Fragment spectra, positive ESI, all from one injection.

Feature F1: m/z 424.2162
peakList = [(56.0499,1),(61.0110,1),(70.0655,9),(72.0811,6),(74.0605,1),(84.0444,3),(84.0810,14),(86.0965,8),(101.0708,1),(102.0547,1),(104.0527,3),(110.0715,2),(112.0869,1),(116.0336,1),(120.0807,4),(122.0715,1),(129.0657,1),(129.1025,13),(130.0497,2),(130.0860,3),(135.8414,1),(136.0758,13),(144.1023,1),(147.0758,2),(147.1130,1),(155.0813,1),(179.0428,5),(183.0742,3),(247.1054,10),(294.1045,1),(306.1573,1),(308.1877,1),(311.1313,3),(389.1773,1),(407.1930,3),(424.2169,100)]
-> Ion formula probably C17H31N5NaO6+. Confidence 0.67. It comes off at 0.5 min.
Assigned peaks: 424.2169 precursor | 306.1573 C14H20N5O3+ | 247.1054 C11H16N2NaO3+ | 183.0742 C6H12N2NaO3+ | 179.0428 C6H8N2NaO3+ | 155.0813 C7H11N2O2+ | 147.1130 C6H15N2O2+ | 147.0758 C5H11N2O3+ | 144.1023 C7H14NO2+ | 136.0758 C8H10NO+ | 130.0860 C6H12NO2+ | 130.0497 C5H8NO3+ | 129.1025 C6H13N2O+ | 129.0657 C5H9N2O2+ | 122.0715 C6H8N3+ | 120.0807 C8H10N+ | 116.0336 C4H6NO3+ | 112.0869 C5H10N3+ | 110.0715 C5H8N3+ | 102.0547 C4H8NO2+ | 101.0708 C4H9N2O+ | 86.0965 C5H12N+ | 84.0810 C5H10N+ | 84.0444 C4H6NO+ | 74.0605 C3H8NO+ | 72.0811 C4H10N+ | 70.0655 C4H8N+ | 56.0499 C3H6N+

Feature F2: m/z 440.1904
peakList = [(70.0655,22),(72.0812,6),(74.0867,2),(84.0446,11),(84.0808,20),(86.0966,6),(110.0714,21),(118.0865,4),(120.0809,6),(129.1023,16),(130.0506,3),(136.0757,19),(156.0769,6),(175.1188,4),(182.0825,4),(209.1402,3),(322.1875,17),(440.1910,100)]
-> Fragments with one fitting formula: 156.0769 C6H10N3O2+, 136.0757 C8H10NO+, 130.0506 C5H8NO3+, 129.1023 C6H13N2O+, 120.0809 C8H10N+, 118.0865 C5H12NO2+, 110.0714 C5H8N3+, 86.0966 C5H12N+, 84.0808 C5H10N+, 84.0446 C4H6NO+, 72.0812 C4H10N+, 70.0655 C4H8N+. Commonly read as 136.0757 (tyrosine immonium), 120.0809 (phenylalanine immonium), 110.0714 (histidine immonium), though other structures fit. It comes off at 0.5 min.

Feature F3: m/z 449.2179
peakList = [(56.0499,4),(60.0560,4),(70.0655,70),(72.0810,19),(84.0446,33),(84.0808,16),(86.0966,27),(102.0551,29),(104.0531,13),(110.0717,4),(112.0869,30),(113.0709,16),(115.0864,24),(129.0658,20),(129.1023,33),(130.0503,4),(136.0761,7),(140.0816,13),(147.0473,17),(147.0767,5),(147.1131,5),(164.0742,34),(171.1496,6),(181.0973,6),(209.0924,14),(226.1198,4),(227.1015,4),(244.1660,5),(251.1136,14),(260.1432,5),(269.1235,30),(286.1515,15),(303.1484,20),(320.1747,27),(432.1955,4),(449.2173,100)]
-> Mass differences fit C5H7NO3 to 320.1747. Fragments with one fitting formula: 171.1496 C9H19N2O+, 147.1131 C6H15N2O2+, 147.0767 C5H11N2O3+, 140.0816 C6H10N3O+, 136.0761 C8H10NO+, 130.0503 C5H8NO3+, 129.1023 C6H13N2O+, 129.0658 C5H9N2O2+, 115.0864 C5H11N2O+, 113.0709 C5H9N2O+, 112.0869 C5H10N3+, 102.0551 C4H8NO2+, 86.0966 C5H12N+, 84.0808 C5H10N+, 84.0446 C4H6NO+, 72.0810 C4H10N+, 70.0655 C4H8N+, 56.0499 C3H6N+. Commonly read as 86.0966 (leucine or isoleucine immonium), 84.0808 (lysine or pipecolate immonium), 84.0446 (glutamate or glutamine fragment), though other structures fit. It comes off at 0.5 min.

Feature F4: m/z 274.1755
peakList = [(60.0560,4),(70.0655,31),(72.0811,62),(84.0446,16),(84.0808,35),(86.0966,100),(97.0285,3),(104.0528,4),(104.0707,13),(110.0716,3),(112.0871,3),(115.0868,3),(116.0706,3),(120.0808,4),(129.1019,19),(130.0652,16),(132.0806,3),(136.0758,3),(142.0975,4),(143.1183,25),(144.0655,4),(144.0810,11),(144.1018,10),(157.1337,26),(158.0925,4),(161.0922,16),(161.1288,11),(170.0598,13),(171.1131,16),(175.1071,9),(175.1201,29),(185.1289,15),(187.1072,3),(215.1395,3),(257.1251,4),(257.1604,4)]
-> Ion formula probably C12H24N3O4+. Confidence 0.71. It comes off at 0.5 min.
Assigned peaks: 185.1289 C9H17N2O2+ loss of C3H7NO2 | 175.1071 C7H15N2O3+ loss of C5H9NO | 171.1131 C8H15N2O2+ | 161.1288 C7H17N2O2+ | 161.0922 C6H13N2O3+ | 157.1337 C8H17N2O+ | 144.1018 C7H14NO2+ | 144.0810 C10H10N+ | 143.1183 C7H15N2O+ | 142.0975 C6H12N3O+ | 130.0652 C9H8N+ | 129.1019 C6H13N2O+ | 120.0808 C8H10N+ | 104.0707 C4H10NO2+ | 86.0966 C5H12N+ | 84.0808 C5H10N+ | 84.0446 C4H6NO+ | 72.0811 C4H10N+ | 70.0655 C4H8N+

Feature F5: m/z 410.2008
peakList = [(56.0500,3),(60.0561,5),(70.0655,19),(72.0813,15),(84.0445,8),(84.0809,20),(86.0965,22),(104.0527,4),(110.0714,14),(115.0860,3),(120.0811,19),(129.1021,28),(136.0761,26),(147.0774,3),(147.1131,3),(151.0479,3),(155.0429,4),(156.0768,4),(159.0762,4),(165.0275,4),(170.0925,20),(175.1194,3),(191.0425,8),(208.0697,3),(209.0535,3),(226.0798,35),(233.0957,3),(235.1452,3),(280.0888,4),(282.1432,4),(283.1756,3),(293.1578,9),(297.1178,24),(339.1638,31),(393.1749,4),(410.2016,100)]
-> Ion C16H29N5NaO6+, likely [M+Na]+ of C16H29N5O6; structure open. A better scan would help confirm this. Confidence 0.88. It comes off at 0.5 min.
Assigned peaks: 410.2016 precursor | 393.1749 C16H26N4NaO6+ loss of NH3 | 339.1638 C13H24N4NaO5+ loss of C3H5NO | 297.1178 C10H18N4NaO5+ | 293.1578 C12H22N4NaO3+ | 282.1432 C11H21N3NaO4+ | 235.1452 C13H19N2O2+ | 226.0798 C7H13N3NaO4+ | 209.0535 C7H10N2NaO4+ | 208.0697 C7H11N3NaO3+ | 191.0425 C7H8N2NaO3+ | 175.1194 C6H15N4O2+ | 170.0925 C7H12N3O2+ | 165.0275 C5H6N2NaO3+ | 159.0762 C6H11N2O3+ | 156.0768 C6H10N3O2+ | 155.0429 C4H8N2NaO3+ | 151.0479 C5H8N2NaO2+ | 147.1131 C6H15N2O2+ | 136.0761 C8H10NO+ | 129.1021 C6H13N2O+ | 120.0811 C8H10N+ | 115.0860 C5H11N2O+ | 110.0714 C5H8N3+ | 86.0965 C5H12N+ | 84.0809 C5H10N+ | 84.0445 C4H6NO+ | 72.0813 C4H10N+ | 70.0655 C4H8N+ | 56.0500 C3H6N+

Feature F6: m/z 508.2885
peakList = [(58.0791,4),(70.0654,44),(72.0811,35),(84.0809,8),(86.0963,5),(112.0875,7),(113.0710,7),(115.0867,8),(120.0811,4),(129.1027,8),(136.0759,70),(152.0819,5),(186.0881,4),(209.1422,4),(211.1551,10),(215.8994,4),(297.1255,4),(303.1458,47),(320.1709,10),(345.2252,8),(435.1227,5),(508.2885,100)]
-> Ion C23H38N7O6+, likely [M+H]+ of C23H37N7O6; structure open. A better scan would help confirm this. Confidence 0.79. It comes off at 0.6 min.
Assigned peaks: 508.2885 precursor | 345.2252 C14H29N6O4+ | 320.1709 C15H22N5O3+ | 303.1458 C15H19N4O3+ | 211.1551 C10H19N4O+ | 186.0881 C7H12N3O3+ | 152.0819 C7H10N3O+ | 136.0759 C8H10NO+ | 129.1027 C6H13N2O+ | 120.0811 C8H10N+ | 115.0867 C5H11N2O+ | 113.0710 C5H9N2O+ | 112.0875 C5H10N3+ | 86.0963 C5H12N+ | 84.0809 C5H10N+ | 72.0811 C4H10N+ | 70.0654 C4H8N+
Ranked candidates for C23H37N7O6 [M+H]+: CC(C)CC(NC(=O)C(C)N)C(=O)N1CCCC1C(=O)NC(Cc1c[nH]cn1)C(=O)NC(C)C(=O)O (0.20) | CCC(C)C(NC(=O)C(C)N)C(=O)N1CCCC1C(=O)NC(Cc1cnc[nH]1)C(=O)NC(C)C(=O)O (in silico) (0.06) | not listed (0.74)

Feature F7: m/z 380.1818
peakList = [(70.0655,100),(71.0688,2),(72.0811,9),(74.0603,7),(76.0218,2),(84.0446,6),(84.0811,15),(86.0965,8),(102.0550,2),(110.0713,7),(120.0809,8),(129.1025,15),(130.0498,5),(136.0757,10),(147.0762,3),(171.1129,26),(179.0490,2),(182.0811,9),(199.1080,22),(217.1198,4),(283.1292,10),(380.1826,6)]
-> [M+H]+ of C18H25N3O6; probably Pro-Thr-Tyr, CC(O)C(NC(=O)C1CCCN1)C(=O)NC(Cc1ccc(O)cc1)C(=O)O or a near isomer. Likely class: Polypeptides. Confidence 0.76. It comes off at 0.6 min.
Assigned peaks: 380.1826 precursor | 283.1292 C13H19N2O5+ loss of C5H7NO | 199.1080 C9H15N2O3+ | 182.0811 C9H12NO3+ | 171.1129 C8H15N2O2+ | 136.0757 C8H10NO+ | 130.0498 C5H8NO3+ | 129.1025 C6H13N2O+ | 120.0809 C8H10N+ | 110.0713 C5H8N3+ | 86.0965 C5H12N+ | 84.0811 C5H10N+ | 84.0446 C4H6NO+ | 74.0603 C3H8NO+ | 72.0811 C4H10N+ | 70.0655 C4H8N+
Ranked candidates for C18H25N3O6 [M+H]+: Pro-Thr-Tyr, CC(O)C(NC(=O)C1CCCN1)C(=O)NC(Cc1ccc(O)cc1)C(=O)O (0.76) | Pro-Tyr-Thr, CC(O)C(NC(=O)C(Cc1ccc(O)cc1)NC(=O)C1CCCN1)C(=O)O (0.03) | not listed (0.21)

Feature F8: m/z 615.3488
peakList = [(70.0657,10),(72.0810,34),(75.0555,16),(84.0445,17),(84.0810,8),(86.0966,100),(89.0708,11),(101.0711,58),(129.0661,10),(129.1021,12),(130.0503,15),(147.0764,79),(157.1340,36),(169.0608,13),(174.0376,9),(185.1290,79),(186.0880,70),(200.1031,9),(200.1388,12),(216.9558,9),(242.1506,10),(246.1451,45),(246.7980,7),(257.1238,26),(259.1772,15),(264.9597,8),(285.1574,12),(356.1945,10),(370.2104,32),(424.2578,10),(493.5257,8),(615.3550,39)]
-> Fragments with one fitting formula: 169.0608 C7H9N2O3+, 157.1340 C8H17N2O+, 147.0764 C5H11N2O3+, 130.0503 C5H8NO3+, 129.0661 C5H9N2O2+, 101.0711 C4H9N2O+, 89.0708 C3H9N2O+, 86.0966 C5H12N+, 84.0810 C5H10N+, 84.0445 C4H6NO+, 75.0555 C2H7N2O+, 72.0810 C4H10N+, 70.0657 C4H8N+. Commonly read as 86.0966 (leucine or isoleucine immonium), 84.0445 (glutamate or glutamine fragment), though other structures fit. It comes off at 0.6 min.

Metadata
Sample origin: Mus musculus
Instrument: Q Exactive
Preparation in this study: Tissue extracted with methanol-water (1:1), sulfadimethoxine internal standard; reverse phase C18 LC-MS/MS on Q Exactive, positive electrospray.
This injection: method: reverse phase C18, positive ESI, Q Exactive; material: stomach; extract: methanol-water (1:1)
Data set: ABX 3D Mouse Plates 1-16
Keywords: 3DMouse
